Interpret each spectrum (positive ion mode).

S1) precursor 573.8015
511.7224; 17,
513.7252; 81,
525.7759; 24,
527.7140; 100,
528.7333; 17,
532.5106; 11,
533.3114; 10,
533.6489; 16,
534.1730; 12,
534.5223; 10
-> Reads as inorganic or metal-containing ion. Estimated probability 0.65. RT 18.8 min.

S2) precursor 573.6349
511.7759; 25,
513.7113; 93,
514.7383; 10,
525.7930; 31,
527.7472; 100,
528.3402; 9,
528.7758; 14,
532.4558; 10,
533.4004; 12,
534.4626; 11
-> Reads as inorganic or metal-containing ion. Estimated probability 0.65. RT 18.9 min.

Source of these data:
Organism or sample type: Fungi
Mass spectrometer: amaZon X
Preparation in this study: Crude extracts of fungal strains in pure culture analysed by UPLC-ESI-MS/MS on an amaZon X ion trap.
Study design: Crude extracts of many fungal strains isolated from plant root endosphere were profiled by UPLC-ESI-MS/MS for chemotaxonomy. Each run is a different strain in pure culture.
Run details: setting: root endosphere isolate; material: crude extract of pure fungal culture; method: UPLC-ESI-MS/MS, amaZon X
Title: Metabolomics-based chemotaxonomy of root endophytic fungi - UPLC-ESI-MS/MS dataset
